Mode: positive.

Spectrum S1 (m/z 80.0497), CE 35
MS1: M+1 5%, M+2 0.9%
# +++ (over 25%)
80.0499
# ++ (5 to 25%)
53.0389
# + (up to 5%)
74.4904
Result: The ion is C5H6N+. A better scan would help confirm this. tR 10.1 min.
Peaks:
53.0389 C4H5+ loss of HCN
80.0499 precursor

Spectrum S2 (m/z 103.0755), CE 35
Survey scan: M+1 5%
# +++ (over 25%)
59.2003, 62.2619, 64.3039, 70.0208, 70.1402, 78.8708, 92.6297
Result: Best ion formula, uncertain: C5H11O2+. Some main peaks are unassigned, so the spectrum may be mixed. tR 10.0 min.

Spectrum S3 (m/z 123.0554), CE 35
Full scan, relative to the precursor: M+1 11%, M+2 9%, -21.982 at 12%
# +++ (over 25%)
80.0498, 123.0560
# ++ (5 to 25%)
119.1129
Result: [M+H]+ of C6H6N2O, probably Nicotinamide, NC(=O)c1cccnc1. Likely class: Pyridines and derivatives. A better scan would help confirm this. tR 9.9 min.
Candidates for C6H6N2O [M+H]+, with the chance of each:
Nicotinamide, NC(=O)c1cccnc1, p=0.83
Isonicotinamide, NC(=O)c1ccncc1, p=0.07
something else, p=0.10
Peaks:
80.0498 C5H6N+ loss of HNCO
123.0560 precursor

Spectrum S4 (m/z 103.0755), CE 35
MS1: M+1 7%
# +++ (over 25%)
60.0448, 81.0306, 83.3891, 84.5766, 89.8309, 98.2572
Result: The ion is C5H11O2+. A better scan would help confirm this. Some main peaks are unassigned, so the spectrum may be mixed. tR 9.9 min.

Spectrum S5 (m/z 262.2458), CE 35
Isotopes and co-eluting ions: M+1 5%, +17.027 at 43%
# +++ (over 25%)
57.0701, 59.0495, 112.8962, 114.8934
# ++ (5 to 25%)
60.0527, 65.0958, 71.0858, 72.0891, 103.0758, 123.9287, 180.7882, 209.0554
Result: The ion is C15H33O3+. The selected precursor is its M+1 isotope peak. tR 9.8 min.

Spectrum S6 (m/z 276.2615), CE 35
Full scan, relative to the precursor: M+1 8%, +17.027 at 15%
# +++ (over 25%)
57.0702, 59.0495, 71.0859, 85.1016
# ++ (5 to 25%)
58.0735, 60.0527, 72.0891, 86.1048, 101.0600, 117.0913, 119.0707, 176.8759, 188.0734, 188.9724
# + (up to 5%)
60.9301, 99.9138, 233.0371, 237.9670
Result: Likely formula C16H34O3 ([M+H]+, ion C16H35O3+). The selected precursor is its M+1 isotope peak. tR 9.9 min.

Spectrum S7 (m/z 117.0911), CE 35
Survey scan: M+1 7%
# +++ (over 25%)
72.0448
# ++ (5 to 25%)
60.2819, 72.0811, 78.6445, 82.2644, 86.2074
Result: Likely formula C6H12O2 ([M+H]+, ion C6H13O2+). Some main peaks are unassigned, so the spectrum may be mixed. tR 9.8 min.

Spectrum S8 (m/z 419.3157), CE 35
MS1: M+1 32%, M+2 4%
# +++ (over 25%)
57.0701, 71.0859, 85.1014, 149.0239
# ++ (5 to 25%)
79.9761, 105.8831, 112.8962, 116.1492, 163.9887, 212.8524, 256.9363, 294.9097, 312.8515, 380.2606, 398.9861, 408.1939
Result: Likely formula C26H42O4 ([M+H]+, ion C26H43O4+). Likely class: Benzene and substituted derivatives. A better scan would help confirm this. tR 9.8 min.
Candidates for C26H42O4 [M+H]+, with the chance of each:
Diisononyl phthalate, CC(C)CCCCCCOC(=O)c1ccccc1C(=O)OCCCCCCC(C)C, p=0.30
Bis(3,5,5-trimethylhexyl) phthalate, CC(CCOC(=O)c1ccccc1C(=O)OCCC(C)CC(C)(C)C)CC(C)(C)C, p=0.06
Dinonyl phthalate, CCCCCCCCCOC(=O)c1ccccc1C(=O)OCCCCCCCCC, p=0.03
Octyl decyl phthalate, CCCCCCCCCCOC(=O)c1ccccc1C(=O)OCCCCCCCC, p=0.03
something else, p=0.58
Peaks:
57.0701 C4H9+
71.0859 C5H11+
85.1014 C6H13+
149.0239 C8H5O3+

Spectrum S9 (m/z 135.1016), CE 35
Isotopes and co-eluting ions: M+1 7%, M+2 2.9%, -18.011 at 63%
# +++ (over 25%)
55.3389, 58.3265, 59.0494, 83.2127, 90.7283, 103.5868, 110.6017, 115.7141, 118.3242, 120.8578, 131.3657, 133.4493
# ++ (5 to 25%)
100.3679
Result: The ion is C6H15O3+. A better scan would help confirm this. Some main peaks are unassigned, so the spectrum may be mixed. tR 9.8 min.

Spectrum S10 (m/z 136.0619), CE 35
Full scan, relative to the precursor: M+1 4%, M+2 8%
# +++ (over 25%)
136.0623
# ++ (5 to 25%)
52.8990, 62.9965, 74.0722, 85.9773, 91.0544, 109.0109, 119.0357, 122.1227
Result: The ion is C5H6N5+. tR 9.8 min.

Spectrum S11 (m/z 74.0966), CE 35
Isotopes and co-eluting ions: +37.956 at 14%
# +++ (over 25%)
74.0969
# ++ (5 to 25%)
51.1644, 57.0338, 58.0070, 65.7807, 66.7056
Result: The ion is C4H12N+. A better scan would help confirm this. tR 10.0 min.

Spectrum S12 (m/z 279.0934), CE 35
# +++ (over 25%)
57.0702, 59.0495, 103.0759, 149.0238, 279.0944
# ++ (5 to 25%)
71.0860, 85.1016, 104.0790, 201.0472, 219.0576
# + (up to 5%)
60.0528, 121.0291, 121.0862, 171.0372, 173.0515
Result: Best ion formula, uncertain: C18H16OP+. Some main peaks are unassigned, so the spectrum may be mixed. The spectrum may be mixed. tR 10.0 min.

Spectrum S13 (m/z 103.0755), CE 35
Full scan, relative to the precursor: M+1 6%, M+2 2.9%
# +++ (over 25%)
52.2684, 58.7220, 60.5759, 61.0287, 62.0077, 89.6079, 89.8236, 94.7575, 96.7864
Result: The ion is C5H11O2+. A better scan would help confirm this. Some main peaks are unassigned, so the spectrum may be mixed. tR 10.1 min.

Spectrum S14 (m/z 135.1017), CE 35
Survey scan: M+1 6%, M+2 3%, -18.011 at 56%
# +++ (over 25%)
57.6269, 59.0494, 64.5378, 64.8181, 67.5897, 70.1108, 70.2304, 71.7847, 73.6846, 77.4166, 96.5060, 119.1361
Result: The ion is C6H15O3+. A better scan would help confirm this. Some main peaks are unassigned, so the spectrum may be mixed. tR 9.9 min.

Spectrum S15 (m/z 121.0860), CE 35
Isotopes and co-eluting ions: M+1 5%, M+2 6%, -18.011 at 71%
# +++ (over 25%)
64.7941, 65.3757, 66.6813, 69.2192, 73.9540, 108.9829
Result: Best ion formula, uncertain: C5H13O3+. A better scan would help confirm this. Some main peaks are unassigned, so the spectrum may be mixed. tR 9.8 min.

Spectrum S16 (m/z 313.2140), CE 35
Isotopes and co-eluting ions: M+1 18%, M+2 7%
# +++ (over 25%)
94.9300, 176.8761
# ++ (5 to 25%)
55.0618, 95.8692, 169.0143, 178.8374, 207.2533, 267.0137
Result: The ion is C16H34KO3+. This ion alone may not settle the call. Some main peaks are unassigned, so the spectrum may be mixed. tR 9.8 min.

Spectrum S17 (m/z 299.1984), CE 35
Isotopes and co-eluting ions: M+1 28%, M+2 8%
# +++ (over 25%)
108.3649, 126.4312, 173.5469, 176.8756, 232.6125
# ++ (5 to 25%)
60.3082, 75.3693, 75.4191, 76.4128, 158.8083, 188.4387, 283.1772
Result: The ion is C15H32KO3+. This ion alone may not settle the call. Some main peaks are unassigned, so the spectrum may be mixed. tR 9.8 min.

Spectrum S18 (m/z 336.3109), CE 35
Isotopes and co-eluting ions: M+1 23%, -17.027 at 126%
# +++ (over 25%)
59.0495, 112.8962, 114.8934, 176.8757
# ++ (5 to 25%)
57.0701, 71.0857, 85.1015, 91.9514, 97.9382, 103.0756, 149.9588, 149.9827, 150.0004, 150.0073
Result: Best ion formula, uncertain: C18H42NO4+. Some main peaks are unassigned, so the spectrum may be mixed. tR 10.0 min.

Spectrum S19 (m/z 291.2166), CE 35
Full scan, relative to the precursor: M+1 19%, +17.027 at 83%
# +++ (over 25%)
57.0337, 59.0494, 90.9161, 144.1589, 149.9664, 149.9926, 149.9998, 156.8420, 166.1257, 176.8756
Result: Best ion formula, uncertain: C15H31O5+. Some main peaks are unassigned, so the spectrum may be mixed. tR 9.9 min.

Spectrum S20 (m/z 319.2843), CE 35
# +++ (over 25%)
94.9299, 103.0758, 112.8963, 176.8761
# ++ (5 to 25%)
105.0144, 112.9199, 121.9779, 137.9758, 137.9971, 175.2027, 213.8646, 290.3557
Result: Best ion formula, uncertain: C18H39O4+. This ion alone may not settle the call. Some main peaks are unassigned, so the spectrum may be mixed. The spectrum may be mixed. tR 10.1 min.

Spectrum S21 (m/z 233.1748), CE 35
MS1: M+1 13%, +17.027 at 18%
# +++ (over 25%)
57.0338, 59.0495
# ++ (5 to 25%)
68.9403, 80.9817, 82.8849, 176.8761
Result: Best ion formula, uncertain: C12H25O4+. tR 10.0 min.
Candidates, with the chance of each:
CC(O)COC(C)COCC(C)OCC(C)O as [M+H-H2O]+, p=0.04
Tetrapropylene glycol, CC(O)COC(C)COC(C)COC(C)CO as [M+H-H2O]+, p=0.04
CC=COCC(C)OCC(C)OCC(C)O as [M+H]+, p=0.03
something else, p=0.89
Peaks:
57.0338 C3H5O+
59.0495 C3H7O+

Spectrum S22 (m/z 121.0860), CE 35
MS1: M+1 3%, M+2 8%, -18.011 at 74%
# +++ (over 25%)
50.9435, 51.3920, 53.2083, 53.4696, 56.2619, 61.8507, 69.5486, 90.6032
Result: Best ion formula, uncertain: C5H13O3+. A better scan would help confirm this. Some main peaks are unassigned, so the spectrum may be mixed. tR 9.9 min.

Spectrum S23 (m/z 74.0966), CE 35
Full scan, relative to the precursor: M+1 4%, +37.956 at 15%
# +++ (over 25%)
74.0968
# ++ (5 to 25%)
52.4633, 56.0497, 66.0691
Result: The ion is C4H12N+. A better scan would help confirm this. tR 9.8 min.

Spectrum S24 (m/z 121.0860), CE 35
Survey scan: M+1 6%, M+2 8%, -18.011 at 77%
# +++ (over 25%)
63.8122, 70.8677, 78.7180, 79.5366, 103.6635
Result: Best ion formula, uncertain: C5H13O3+. A better scan would help confirm this. Some main peaks are unassigned, so the spectrum may be mixed. tR 10.0 min.

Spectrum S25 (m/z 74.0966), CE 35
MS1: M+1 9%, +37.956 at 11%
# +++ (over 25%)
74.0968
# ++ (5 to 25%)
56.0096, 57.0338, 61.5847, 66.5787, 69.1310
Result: The ion is C4H12N+. A better scan would help confirm this. tR 9.9 min.

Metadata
Source: Vibrio cholerae
Instrument: Thermo Fusion Orbitrap
Study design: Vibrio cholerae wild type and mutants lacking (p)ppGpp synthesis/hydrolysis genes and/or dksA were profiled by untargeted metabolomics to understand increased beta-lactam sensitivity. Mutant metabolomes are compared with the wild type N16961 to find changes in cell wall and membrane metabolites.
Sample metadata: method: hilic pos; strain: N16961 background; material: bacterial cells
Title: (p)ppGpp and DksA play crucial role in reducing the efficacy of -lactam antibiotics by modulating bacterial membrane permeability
